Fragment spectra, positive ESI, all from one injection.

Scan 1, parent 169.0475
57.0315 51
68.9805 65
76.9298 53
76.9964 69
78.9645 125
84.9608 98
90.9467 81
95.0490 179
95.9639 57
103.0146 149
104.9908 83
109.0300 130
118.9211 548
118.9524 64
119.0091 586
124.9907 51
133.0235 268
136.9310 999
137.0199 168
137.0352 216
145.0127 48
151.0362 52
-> Tentative composition C6H10NaO4+. Much of the strong signal is not assigned to this ion. tR 6.2 min.

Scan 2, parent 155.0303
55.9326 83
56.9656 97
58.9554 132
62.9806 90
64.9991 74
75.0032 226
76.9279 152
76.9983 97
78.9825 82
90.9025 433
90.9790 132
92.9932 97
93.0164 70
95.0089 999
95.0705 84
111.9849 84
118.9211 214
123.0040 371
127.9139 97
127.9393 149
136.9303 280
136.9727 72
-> Neutral losses: CH4O to 123.0040, C2H4O2 to 95.0089. tR 5.9 min.

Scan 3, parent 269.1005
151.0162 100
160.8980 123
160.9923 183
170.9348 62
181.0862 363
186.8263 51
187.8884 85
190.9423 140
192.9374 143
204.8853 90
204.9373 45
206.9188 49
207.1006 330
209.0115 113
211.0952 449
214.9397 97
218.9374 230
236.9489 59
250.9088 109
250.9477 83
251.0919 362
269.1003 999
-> Tentative composition C11H18NaO6+. tR 6.1 min.

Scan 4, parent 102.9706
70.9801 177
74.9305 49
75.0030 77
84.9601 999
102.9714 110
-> Likely inorganic or metal-containing ion. tR 6.1 min.

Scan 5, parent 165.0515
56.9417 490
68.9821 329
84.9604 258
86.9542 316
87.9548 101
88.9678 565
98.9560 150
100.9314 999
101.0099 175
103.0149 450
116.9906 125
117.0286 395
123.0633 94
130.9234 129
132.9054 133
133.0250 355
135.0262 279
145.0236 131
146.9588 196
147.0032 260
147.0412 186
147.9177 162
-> Neutral losses: H2O to 147.0412, CH4O to 133.0250. tR 5.9 min.

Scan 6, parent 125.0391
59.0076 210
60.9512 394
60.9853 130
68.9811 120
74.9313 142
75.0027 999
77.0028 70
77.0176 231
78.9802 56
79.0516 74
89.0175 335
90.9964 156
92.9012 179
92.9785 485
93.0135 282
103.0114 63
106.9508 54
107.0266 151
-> Probably not a sample metabolite as such: aluminium adduct ion, AlC2H10O4+. tR 6.0 min.

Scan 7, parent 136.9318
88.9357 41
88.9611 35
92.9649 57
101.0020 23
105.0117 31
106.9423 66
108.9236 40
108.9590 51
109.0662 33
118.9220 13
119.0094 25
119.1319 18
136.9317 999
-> Likely inorganic or metal-containing ion. A better scan would help confirm this. tR 6.2 min.

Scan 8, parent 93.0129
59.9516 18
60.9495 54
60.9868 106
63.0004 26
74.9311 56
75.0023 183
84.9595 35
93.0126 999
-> Neutral losses: H2O to 75.0023, CH4O to 60.9868. tR 5.8 min.

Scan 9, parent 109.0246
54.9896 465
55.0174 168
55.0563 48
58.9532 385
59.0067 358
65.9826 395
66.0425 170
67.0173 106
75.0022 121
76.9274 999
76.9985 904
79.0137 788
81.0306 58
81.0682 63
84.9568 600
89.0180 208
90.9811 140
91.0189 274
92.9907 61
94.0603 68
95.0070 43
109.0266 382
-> Neutral losses: HF to 89.0180, CH2O to 79.0137, CH4O to 76.9985. tR 6.0 min.

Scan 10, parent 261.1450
69.0709 78 C5H9+ (C6H12N2O5 lost)
84.0452 309 C4H6NO+ (C7H15NO4 lost)
86.0969 999 C5H12N+ (C6H9NO5 lost)
114.9398 113
130.0513 363
132.1025 517 C6H14NO2+ (C5H7NO3 lost)
142.0863 56 C7H12NO2+ (C4H9NO3 lost)
155.8971 41
174.8969 84
178.9325 49
178.9749 43
197.0775 42
198.1091 40
210.9582 54
211.0737 56
211.9313 87
229.0980 76
242.9521 101
243.0869 119
244.1194 93 C11H18NO5+ (NH3 lost)
-> [M+H]+ of C11H20N2O5; a weak lead is gamma-Glutamylleucine, CC(C)CC(NC(=O)CCC(N)C(=O)O)C(=O)O or something close to it. Likely class: Carboxylic acids and derivatives. A better scan would help confirm this. tR 6.0 min.
Structure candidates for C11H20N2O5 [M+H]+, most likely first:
- gamma-Glutamylleucine, CC(C)CC(NC(=O)CCC(N)C(=O)O)C(=O)O 31%
- gamma-Glu-Ile, CCC(C)C(NC(=O)CCC(N)C(=O)O)C(=O)O 27%
- 2-[[(4S)-4-amino-4-carboxybutanoyl]amino]hexanoic acid, CCCCC(NC(=O)CCC(N)C(=O)O)C(=O)O 3%
- none of these 39%

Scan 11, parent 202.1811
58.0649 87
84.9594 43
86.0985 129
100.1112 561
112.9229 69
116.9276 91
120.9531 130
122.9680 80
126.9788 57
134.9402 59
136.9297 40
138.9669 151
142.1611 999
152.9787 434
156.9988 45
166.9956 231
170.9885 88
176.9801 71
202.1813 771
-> The ion is C11H24NO2+. A better scan would help confirm this. Much of the strong signal is not assigned to this ion. tR 6.2 min.

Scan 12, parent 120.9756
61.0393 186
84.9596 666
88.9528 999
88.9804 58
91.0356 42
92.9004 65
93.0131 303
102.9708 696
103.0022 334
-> Likely inorganic or metal-containing ion. tR 6.1 min.

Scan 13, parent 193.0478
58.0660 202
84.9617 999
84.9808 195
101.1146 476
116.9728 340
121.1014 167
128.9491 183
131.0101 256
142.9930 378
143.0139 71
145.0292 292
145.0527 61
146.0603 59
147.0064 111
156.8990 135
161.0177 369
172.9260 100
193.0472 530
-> Neutral losses: C2H6O to 147.0064. tR 6.1 min.

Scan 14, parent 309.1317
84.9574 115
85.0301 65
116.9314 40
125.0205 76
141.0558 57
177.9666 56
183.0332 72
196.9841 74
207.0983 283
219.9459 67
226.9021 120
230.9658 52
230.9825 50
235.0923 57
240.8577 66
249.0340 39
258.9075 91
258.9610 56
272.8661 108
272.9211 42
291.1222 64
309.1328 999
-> Tentative composition C14H22NaO6+. tR 6.1 min.

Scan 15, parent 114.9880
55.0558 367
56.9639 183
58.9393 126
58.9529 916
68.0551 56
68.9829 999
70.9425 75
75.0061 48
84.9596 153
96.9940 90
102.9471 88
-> Likely inorganic or metal-containing ion. tR 6.0 min.

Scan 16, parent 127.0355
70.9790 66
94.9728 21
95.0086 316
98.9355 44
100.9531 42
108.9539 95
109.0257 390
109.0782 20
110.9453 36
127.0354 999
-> Neutral losses: H2O to 109.0257, CH4O to 95.0086. tR 6.2 min.

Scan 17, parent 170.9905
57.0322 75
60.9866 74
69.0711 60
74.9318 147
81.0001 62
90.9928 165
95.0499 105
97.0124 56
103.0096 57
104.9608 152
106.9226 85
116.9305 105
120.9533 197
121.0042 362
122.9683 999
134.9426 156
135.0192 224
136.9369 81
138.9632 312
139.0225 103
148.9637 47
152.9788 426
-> Likely inorganic or metal-containing ion. tR 6.1 min.

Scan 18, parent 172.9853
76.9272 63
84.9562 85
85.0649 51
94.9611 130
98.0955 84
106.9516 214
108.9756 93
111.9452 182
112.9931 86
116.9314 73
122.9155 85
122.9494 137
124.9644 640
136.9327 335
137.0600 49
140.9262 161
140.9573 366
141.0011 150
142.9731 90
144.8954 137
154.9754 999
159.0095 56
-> Likely inorganic or metal-containing ion. tR 5.9 min.

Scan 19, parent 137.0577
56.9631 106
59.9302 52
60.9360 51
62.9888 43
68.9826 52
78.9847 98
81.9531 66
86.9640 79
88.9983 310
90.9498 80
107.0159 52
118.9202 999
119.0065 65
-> The ion is C6H10NaO2+. Another ion of the same compound would help confirm this. Much of the strong signal is not assigned to this ion. tR 6.1 min.

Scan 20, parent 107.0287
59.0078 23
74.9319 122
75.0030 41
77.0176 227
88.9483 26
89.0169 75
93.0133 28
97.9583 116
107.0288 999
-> Neutral losses: H2O to 89.0169, CH2O to 77.0176, CH4O to 75.0030. tR 6.2 min.

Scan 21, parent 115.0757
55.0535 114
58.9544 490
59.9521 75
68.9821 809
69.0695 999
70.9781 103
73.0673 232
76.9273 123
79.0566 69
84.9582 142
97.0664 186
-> The ion is C6H11O2+. A better scan would help confirm this. Much of the strong signal is not assigned to this ion. tR 6.1 min.

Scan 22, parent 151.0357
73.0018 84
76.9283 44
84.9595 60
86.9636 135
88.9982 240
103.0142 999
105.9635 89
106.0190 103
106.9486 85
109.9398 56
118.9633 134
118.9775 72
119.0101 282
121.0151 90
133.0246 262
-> Neutral losses: H2O to 133.0246, CH4O to 119.0101. Ranked ion formulas (unconfirmed): C3H7N2O5+ 0.51. The first would be C3H6N2O5 as [M+H]+. Under C3H7N2O5+: fragments: 133.0246 C3H5N2O4+, 103.0142 C2H3N2O3+. tR 5.9 min.

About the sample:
Organism or sample type: Mus musculus
MS platform: 6545 Q-TOF LC/MS
Study design: Bronchoalveolar lavage fluid from mice with or without induced acute respiratory distress syndrome was analysed by untargeted metabolomics. ARDS mice were treated with engineered extracellular vesicles carrying IL-10 or IL-4, and compared with sham-treated and LPS-only mice and with healthy controls.
Health: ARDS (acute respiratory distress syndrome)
Latitude and longitude as deposited: 40.00 N, 83.02 W
Material: bronchoalveolar lavage fluid
Treatment: IL-4 engineered extracellular vesicles
Extract: chloroform-methanol-water (1:3:1)
Title: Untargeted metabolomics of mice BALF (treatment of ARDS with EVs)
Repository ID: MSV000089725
